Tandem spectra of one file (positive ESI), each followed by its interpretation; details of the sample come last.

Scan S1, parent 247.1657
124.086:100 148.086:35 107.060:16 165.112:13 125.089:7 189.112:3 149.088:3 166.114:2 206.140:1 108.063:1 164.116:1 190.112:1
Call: Ion formula probably C12H19N6+. Observed at 975 s.
Peak assignments: 165.112 C8H13N4+ | 148.086 C8H10N3+ | 124.086 C6H10N3+ | 107.060 C6H7N2+

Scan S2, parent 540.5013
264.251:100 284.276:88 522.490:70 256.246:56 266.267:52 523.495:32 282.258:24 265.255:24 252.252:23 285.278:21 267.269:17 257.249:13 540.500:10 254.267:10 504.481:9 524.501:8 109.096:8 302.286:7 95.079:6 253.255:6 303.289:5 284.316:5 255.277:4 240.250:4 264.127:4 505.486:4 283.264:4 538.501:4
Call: Ion formula C33H66NO4+; adduct and structure open. This scan alone may not settle the call. Much of the strong signal is not assigned to this ion. Observed at 836 s.

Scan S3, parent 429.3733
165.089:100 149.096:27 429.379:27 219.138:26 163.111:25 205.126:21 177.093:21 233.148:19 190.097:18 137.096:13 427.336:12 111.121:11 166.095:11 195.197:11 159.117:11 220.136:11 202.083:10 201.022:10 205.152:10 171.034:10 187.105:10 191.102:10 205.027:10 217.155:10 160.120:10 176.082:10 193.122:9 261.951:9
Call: Ion formula probably C29H49O2+. Observed at 811 s.
Peak assignments: 219.138 C14H19O2+ | 193.122 C12H17O2+ | 165.089 C10H13O2+ | 163.111 C11H15O+ | 159.117 C12H15+ | 149.096 C10H13O+ | 137.096 C9H13O+

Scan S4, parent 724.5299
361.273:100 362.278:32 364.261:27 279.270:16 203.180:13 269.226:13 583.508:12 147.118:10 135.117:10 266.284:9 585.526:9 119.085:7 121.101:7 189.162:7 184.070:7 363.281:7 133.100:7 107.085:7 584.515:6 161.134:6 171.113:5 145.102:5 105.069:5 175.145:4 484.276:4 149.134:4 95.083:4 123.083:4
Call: Ion formula C41H75NO7P+; adduct and structure open. Likely class: Glycerophospholipids. This scan alone may not settle the call. Observed at 807 s.
Peak assignments: 584.515 C35H71NO3P+ | 583.508 C39H67O3+ | 484.276 C25H43NO6P+ | 361.273 C23H37O3+ | 269.226 C20H29+ | 266.284 C18H36N+ | 189.162 C14H21+ | 145.102 C11H13+ | 135.117 C10H15+ | 133.100 C10H13+ | 121.101 C9H13+ | 119.085 C9H11+ | 107.085 C8H11+ | 105.069 C8H9+

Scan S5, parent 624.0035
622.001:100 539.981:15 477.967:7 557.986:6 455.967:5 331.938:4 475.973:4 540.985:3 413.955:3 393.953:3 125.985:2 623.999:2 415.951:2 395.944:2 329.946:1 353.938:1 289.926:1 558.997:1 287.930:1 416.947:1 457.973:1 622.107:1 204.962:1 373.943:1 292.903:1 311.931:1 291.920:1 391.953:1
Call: Likely inorganic or metal-containing ion. Observed at 852 s.

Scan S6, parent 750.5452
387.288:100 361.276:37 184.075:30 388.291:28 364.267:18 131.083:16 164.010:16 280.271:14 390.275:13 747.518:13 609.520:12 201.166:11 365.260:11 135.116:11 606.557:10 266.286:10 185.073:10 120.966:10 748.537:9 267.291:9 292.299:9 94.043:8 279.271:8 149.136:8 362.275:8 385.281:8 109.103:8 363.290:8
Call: Ion formula probably C43H77NO7P+. Likely class: Glycerophospholipids. Observed at 808 s.
Peak assignments: 609.520 C41H69O3+ | 606.557 C42H72NO+ | 387.288 C25H39O3+ | 292.299 C20H38N+ | 184.075 C12H10NO+ | 164.010 C4H7NO4P+ | 135.116 C10H15+ | 131.083 C10H11+

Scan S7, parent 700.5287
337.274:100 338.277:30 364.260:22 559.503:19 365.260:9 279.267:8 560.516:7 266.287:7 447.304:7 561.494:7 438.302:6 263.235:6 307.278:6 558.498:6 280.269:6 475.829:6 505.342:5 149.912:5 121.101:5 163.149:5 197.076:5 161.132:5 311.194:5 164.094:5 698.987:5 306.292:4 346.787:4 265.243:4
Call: Ion C39H75NO7P+, likely [M+H]+ of C39H74NO7P; structure open. Likely class: Glycerophospholipids. Observed at 811 s.
Peak assignments: 560.516 C33H71NO3P+ | 559.503 C37H67O3+ | 558.498 C33H69NO3P+ | 337.274 C21H37O3+ | 279.267 C19H35O+ | 263.235 C18H31O+ | 161.132 C12H17+ | 121.101 C9H13+

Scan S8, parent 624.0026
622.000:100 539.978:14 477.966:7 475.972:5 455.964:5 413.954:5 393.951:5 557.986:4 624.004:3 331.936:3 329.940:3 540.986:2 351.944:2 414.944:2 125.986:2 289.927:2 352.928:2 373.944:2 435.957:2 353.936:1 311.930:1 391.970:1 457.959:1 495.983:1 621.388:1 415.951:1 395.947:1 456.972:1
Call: Likely inorganic or metal-containing ion. Observed at 849 s.

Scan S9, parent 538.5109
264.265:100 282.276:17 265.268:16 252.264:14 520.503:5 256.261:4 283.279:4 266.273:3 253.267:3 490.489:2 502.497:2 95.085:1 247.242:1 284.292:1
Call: Candidate ion formulas, none certain: C36H64N3+ 0.13. Observed at 826 s.

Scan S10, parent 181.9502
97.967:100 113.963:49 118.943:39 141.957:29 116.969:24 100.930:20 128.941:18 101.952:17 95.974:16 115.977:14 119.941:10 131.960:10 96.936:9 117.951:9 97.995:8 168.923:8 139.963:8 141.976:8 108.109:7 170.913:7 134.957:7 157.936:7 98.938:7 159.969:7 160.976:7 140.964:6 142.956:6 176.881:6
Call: Likely inorganic or metal-containing ion. Observed at 992 s.

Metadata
Organism or sample type: Homo sapiens
MS platform: maXis
Study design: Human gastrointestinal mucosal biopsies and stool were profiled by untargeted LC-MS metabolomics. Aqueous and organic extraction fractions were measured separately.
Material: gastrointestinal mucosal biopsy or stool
Method: aqueous extract, maXis
Dataset: Human dataset
